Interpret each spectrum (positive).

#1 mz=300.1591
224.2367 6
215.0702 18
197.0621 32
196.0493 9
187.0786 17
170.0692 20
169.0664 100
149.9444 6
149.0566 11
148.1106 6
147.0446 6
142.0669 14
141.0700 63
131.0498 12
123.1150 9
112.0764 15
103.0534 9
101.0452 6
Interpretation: Fragments with one fitting formula: 141.0700 C11H9+, 112.0764 C6H10NO+. It comes off at 4.5 min.

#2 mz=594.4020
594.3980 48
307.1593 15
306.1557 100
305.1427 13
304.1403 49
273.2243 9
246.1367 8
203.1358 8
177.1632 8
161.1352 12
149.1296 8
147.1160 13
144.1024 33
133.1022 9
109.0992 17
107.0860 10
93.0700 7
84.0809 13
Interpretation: Fragments with one fitting formula: 144.1024 C7H14NO2+, 107.0860 C8H11+, 93.0700 C7H9+, 84.0809 C5H10N+. It comes off at 4.5 min.

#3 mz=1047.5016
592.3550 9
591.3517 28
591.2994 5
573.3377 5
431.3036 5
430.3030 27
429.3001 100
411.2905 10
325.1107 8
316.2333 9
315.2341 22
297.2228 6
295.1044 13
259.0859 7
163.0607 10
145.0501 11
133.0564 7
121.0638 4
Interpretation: Tentative composition C50H79O23+. This ion alone may not settle the call. It comes off at 4.5 min.
Peaks: m/z 145.0501 C6H9O4+; m/z 163.0607 C6H11O5+; m/z 297.2228 C21H29O+; m/z 411.2905 C27H39O3+; m/z 429.3001 C27H41O4+; m/z 591.2994 C28H47O13+; m/z 591.3517 C33H51O9+

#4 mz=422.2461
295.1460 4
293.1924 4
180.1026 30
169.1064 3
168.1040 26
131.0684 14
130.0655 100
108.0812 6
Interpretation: C25H32N3O3+; most likely C25H31N3O3 as [M+H]+. No structure assigned. It comes off at 4.5 min.
Peaks: m/z 108.0812 C7H10N+; m/z 130.0655 C9H8N+; m/z 180.1026 C10H14NO2+

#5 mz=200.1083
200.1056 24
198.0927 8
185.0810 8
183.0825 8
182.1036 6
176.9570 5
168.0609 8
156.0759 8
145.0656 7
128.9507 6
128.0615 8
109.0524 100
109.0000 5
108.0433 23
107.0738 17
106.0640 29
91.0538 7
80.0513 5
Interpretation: C13H14NO+; most likely C13H13NO as [M+H]+. No structure assigned. Likely class: Benzene and substituted derivatives. A better scan would help confirm this. It comes off at 4.6 min.
Peaks: m/z 91.0538 C7H7+ loss of C6H7NO; m/z 107.0738 C7H9N+•; m/z 109.0524 C6H7NO+•; m/z 145.0656 C10H9O+ loss of C3H5N; m/z 200.1056 C13H14NO+ (precursor)

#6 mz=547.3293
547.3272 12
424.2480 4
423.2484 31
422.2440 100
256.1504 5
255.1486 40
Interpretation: C32H43N4O4+; most likely C32H42N4O4 as [M+H]+. No structure assigned. Likely class: Tetrapyrroles and derivatives. It comes off at 4.6 min.
Peaks: m/z 255.1486 C16H19N2O+; m/z 422.2440 C25H32N3O3+ loss of C7H11NO; m/z 547.3272 C32H43N4O4+ (precursor)

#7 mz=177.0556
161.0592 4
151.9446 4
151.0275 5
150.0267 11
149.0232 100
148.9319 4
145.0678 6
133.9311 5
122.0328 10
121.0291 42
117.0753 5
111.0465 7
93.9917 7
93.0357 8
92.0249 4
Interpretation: Ion formula C10H9O3+; adduct and structure open. A better scan would help confirm this. It comes off at 4.7 min.
Chance of each structure for C10H10O4 [M+H-H2O]+: Monoethyl phthalate, CCOC(=O)c1ccccc1C(=O)O 0.32; none of these 0.68
Peaks: m/z 121.0291 C7H5O2+ loss of C3H4O; m/z 149.0232 C8H5O3+ loss of C2H4

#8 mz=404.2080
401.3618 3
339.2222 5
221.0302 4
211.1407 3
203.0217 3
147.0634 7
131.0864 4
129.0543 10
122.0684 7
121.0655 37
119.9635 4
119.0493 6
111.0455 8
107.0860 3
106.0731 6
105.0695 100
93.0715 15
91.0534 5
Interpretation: Tentative composition C22H30NO6+. It comes off at 4.9 min.
Peaks: m/z 91.0534 C7H7+; m/z 105.0695 C8H9+; m/z 119.0493 C8H7O+; m/z 121.0655 C8H9O+; m/z 129.0543 C6H9O3+

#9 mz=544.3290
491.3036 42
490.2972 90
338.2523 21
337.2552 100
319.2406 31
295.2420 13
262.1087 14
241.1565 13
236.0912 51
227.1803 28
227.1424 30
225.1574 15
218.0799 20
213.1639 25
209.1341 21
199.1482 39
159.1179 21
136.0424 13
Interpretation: C31H46NO7+; most likely C31H45NO7 as [M+H]+. No structure assigned. Likely class: Steroids and steroid derivatives. It comes off at 5.1 min.
Chance of each structure for C31H45NO7 [M+H]+: CC(CCC(=O)Nc1ccc(O)c(C(=O)O)c1)C1CCC2C3C(O)CC4CC(O)CCC4(C)C3CC(O)C12C (in silico) 0.19; none of these 0.81
Peaks: m/z 159.1179 C12H15+; m/z 199.1482 C15H19+; m/z 213.1639 C16H21+; m/z 227.1424 C16H19O+; m/z 227.1803 C17H23+; m/z 236.0912 C12H14NO4+; m/z 262.1087 C14H16NO4+; m/z 295.2420 C22H31+; m/z 338.2523 C16H36NO6+; m/z 490.2972 C31H40NO4+ loss of 3 H2O

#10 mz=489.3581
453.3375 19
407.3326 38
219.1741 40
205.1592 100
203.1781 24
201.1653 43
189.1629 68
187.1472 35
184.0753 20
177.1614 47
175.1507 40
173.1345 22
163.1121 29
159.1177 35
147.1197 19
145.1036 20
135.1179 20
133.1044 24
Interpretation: Fragments with one fitting formula: 163.1121 C11H15O+, 159.1177 C12H15+. It comes off at 5.1 min.

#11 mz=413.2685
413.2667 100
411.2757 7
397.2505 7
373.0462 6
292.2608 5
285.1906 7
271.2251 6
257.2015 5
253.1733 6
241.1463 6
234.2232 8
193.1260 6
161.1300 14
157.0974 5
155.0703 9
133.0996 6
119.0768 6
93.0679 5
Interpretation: Tentative composition C24H38NaO4+. A better scan would help confirm this. It comes off at 5.1 min.

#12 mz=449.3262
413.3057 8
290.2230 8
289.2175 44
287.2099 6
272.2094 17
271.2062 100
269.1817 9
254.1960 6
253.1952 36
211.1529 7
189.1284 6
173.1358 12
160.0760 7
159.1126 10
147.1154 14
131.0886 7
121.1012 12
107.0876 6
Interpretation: C27H45O5+; most likely C27H44O5 as [M+H]+. No structure assigned. It comes off at 5.1 min.
Peaks: m/z 121.1012 C9H13+; m/z 189.1284 C13H17O+; m/z 271.2062 C19H27O+ loss of C8H18O4; m/z 289.2175 C19H29O2+ loss of C8H16O3; m/z 413.3057 C27H41O3+ loss of 2 H2O

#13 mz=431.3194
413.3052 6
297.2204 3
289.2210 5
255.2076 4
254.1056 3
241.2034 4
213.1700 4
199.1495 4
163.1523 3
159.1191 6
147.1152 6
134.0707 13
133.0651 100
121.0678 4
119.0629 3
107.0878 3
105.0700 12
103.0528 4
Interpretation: Ion formula C27H43O4+; adduct and structure open. A better scan would help confirm this. It comes off at 5.2 min.
Chance of each structure for C27H42O4 [M+H]+: 1beta-Hydroxycrabbogenin, C=C1CCC2(OC1)OC1CC3C4CCC5CC(O)CC(O)C5(C)C4CCC3(C)C1C2C 0.16; none of these 0.84
Peaks: m/z 105.0700 C8H9+; m/z 133.0651 C9H9O+; m/z 413.3052 C27H41O3+ loss of H2O

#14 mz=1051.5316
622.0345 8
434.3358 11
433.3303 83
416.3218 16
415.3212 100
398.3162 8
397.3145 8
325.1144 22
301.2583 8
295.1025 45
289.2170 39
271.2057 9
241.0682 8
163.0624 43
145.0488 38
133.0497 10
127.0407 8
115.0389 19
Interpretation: [M+H]+ of C50H82O23; a weak lead is Gitonin, CC1CCC2(OC1)OC1CC3C4CCC5CC(OC6OC(CO)C(OC7OC(CO)C(O)C(OC8OCC(O)C(O)C8O)C7OC7OC(CO)C(O)C(O)C7O)C(O)C6O)C(O)CC5(C)C4CCC3(C)C1C2C or something close to it. Likely class: Steroids and steroid derivatives. It comes off at 5.2 min.
Chance of each structure for C50H82O23 [M+H]+: Gitonin, CC1CCC2(OC1)OC1CC3C4CCC5CC(OC6OC(CO)C(OC7OC(CO)C(O)C(OC8OCC(O)C(O)C8O)C7OC7OC(CO)C(O)C(O)C7O)C(O)C6O)C(O)CC5(C)C4CCC3(C)C1C2C 0.12; none of these 0.88
Peaks: m/z 115.0389 C5H7O3+; m/z 133.0497 C5H9O4+; m/z 145.0488 C6H9O4+; m/z 271.2057 C19H27O+; m/z 289.2170 C19H29O2+; m/z 295.1025 C11H19O9+; m/z 325.1144 C12H21O10+; m/z 415.3212 C27H43O3+; m/z 433.3303 C27H45O4+

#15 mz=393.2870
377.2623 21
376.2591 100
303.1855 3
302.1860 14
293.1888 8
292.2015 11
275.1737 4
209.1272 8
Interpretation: [M+NH4]+ of C21H33N3O3; a weak lead is CC(C)(C)C(=O)Nc1cc(NC(=O)C(C)(C)C)cc(NC(=O)C(C)(C)C)c1 or something close to it. Likely class: Benzene and substituted derivatives. It comes off at 5.3 min.
Chance of each structure for C21H33N3O3 [M+NH4]+: CC(C)(C)C(=O)Nc1cc(NC(=O)C(C)(C)C)cc(NC(=O)C(C)(C)C)c1 0.39; N-[3,5-bis(2-methylbutanoylamino)phenyl]-2-methylbutanamide, CCC(C)C(=O)Nc1cc(NC(=O)C(C)CC)cc(NC(=O)C(C)CC)c1 0.05; none of these 0.56
Peaks: m/z 292.2015 C16H26N3O2+ loss of C5H11NO; m/z 376.2591 C21H34N3O3+ loss of NH3

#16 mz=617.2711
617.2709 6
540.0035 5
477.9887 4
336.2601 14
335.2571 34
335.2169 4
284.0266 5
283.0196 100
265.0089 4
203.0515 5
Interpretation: C27H47NaO12P+; most likely C27H47O12P as [M+Na]+. No structure assigned. Likely class: Glycerophospholipids. It comes off at 5.3 min.
Peaks: m/z 265.0089 C6H11NaO8P+; m/z 283.0196 C6H13NaO9P+; m/z 617.2709 C27H47NaO12P+ (precursor)

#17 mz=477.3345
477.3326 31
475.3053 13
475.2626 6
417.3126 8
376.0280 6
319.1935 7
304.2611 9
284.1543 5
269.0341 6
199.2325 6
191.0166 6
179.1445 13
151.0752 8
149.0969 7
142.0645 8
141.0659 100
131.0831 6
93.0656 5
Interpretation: Tentative composition C27H45N2O5+. It comes off at 5.4 min.
Peaks: m/z 93.0656 C2H9N2O2+; m/z 141.0659 C6H9N2O2+; m/z 142.0645 C10H8N+; m/z 149.0969 C10H13O+; m/z 151.0752 C9H11O2+; m/z 417.3126 C25H41N2O3+ loss of C2H4O2; m/z 477.3326 C27H45N2O5+ (precursor)

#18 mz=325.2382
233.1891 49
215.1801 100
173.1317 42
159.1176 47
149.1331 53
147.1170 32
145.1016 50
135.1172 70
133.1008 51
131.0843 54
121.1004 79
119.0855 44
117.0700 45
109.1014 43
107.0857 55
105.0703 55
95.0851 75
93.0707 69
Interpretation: Probably MG 16:3, C19H32O4, as [M+H]+. It comes off at 5.5 min.
Peaks: m/z 93.0707 C7H9+; m/z 95.0851 C7H11+; m/z 105.0703 C8H9+; m/z 107.0857 C8H11+; m/z 109.1014 C8H13+; m/z 117.0700 C9H9+; m/z 119.0855 C9H11+; m/z 121.1004 C9H13+; m/z 133.1008 C10H13+ loss of C9H20O4; m/z 135.1172 C10H15+ loss of C9H18O4; m/z 145.1016 C11H13+ loss of C8H20O4; m/z 147.1170 C11H15+ loss of C8H18O4; m/z 149.1331 C11H17+ loss of C8H16O4; m/z 159.1176 C12H15+ loss of C7H18O4; m/z 173.1317 C13H17+ loss of C6H16O4; m/z 215.1801 C16H23+ loss of C3H10O4; m/z 233.1891 C16H25O+ loss of C3H8O3

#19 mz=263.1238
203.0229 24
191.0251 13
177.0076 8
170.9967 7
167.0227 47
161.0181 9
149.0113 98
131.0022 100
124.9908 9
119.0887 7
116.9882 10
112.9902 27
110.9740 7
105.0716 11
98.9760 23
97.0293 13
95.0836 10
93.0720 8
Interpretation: Fragments with one fitting formula: 97.0293 C5H5O2+. It comes off at 5.5 min.

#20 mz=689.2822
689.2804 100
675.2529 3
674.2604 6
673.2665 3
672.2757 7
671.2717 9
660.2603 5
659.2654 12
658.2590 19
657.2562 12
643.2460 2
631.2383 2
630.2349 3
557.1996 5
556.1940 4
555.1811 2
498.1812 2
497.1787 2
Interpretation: Losses from the precursor: H2O to 671.2717, CH4O to 657.2562. It comes off at 5.5 min.

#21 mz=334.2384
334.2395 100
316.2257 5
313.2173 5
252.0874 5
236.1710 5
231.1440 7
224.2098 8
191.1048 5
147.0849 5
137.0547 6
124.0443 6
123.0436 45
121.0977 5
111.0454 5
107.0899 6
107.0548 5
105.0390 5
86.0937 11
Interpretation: Tentative composition C20H32NO3+. It comes off at 5.5 min.

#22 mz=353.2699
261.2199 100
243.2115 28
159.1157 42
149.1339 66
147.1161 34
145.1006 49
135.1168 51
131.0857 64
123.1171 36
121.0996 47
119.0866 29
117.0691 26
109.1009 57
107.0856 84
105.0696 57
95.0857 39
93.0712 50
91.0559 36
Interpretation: Ion formula C21H37O4+; adduct and structure open. A better scan would help confirm this. It comes off at 5.6 min.

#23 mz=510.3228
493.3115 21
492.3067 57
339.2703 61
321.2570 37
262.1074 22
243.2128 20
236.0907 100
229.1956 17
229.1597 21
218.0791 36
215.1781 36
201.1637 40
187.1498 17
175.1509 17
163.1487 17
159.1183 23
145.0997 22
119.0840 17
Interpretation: Tentative composition C31H44NO5+. This ion alone may not settle the call. It comes off at 5.7 min.

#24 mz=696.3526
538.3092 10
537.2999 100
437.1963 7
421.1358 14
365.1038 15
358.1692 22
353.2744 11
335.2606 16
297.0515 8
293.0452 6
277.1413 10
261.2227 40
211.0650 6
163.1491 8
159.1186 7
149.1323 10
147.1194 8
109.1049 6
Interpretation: Tentative composition C38H46N7O6+. It comes off at 5.7 min.
Chance of each structure for C38H45N7O6 [M+H]+: CCCC(=O)NCCCCc1ncc(-c2ccc3cc(-c4ccc5nc(C6COCCN6C(=O)C(NC(=O)OC)C(C)O)[nH]c5c4)ccc3c2)[nH]1 0.14; none of these 0.86
Peaks: m/z 149.1323 C11H17+; m/z 163.1491 C12H19+; m/z 261.2227 C18H29O+; m/z 277.1413 C12H17N6O2+; m/z 335.2606 C24H33N+•; m/z 358.1692 C23H22N2O2+•

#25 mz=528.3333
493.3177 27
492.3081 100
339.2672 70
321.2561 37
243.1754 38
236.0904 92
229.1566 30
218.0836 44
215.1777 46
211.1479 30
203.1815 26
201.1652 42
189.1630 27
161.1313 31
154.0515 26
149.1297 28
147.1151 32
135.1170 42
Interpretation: Tentative composition C31H46NO6+. The call may need more than this one scan. It comes off at 5.7 min.

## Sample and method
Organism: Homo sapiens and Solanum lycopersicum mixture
Instrument: maXis
Sample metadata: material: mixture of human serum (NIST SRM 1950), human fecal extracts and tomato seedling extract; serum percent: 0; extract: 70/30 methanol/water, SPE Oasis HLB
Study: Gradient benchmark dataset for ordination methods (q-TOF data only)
